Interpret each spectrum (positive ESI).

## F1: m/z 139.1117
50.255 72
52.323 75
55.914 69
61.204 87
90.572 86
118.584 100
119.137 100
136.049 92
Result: Best ion formula, uncertain: C9H15O+. Some main peaks are unassigned, so the spectrum may be mixed. Observed at 22.3 min. Collision energy 55.

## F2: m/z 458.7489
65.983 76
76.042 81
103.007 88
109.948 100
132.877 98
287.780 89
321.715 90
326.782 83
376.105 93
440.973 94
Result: Reads as inorganic or metal-containing ion. Confidence 0.65. Observed at 22.4 min. Collision energy 55.

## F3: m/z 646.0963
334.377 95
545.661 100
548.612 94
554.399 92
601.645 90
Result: Reads as inorganic or metal-containing ion. Confidence 0.65. Observed at 22.4 min. Collision energy 55.

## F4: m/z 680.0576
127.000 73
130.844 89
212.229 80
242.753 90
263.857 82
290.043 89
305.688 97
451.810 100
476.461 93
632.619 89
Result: Reads as inorganic or metal-containing ion. Confidence 0.65. Observed at 22.6 min. Collision energy 55.

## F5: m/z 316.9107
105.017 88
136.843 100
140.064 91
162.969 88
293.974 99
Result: Reads as inorganic or metal-containing ion. Confidence 0.65. Observed at 22.8 min. Collision energy 55.

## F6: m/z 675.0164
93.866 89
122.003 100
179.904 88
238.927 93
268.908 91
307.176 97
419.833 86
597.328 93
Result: Reads as inorganic or metal-containing ion. Confidence 0.65. Observed at 22.9 min. Collision energy 55.

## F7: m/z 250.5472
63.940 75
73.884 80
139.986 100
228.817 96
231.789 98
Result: Reads as inorganic or metal-containing ion. Confidence 0.65. Observed at 23.5 min. Collision energy 55.

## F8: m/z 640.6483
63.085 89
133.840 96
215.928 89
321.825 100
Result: Reads as inorganic or metal-containing ion. Confidence 0.65. Observed at 23.5 min. Collision energy 55.

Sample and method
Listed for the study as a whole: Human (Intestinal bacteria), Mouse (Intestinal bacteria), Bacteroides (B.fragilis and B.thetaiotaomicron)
MS platform: Thermo Q-Exactive HF
Method: Fmoc-derivatization-LC-HRMS
Time: 24 h
Treatment: 13C-labelled inulin tracer
Material: culture medium supernatant
Project: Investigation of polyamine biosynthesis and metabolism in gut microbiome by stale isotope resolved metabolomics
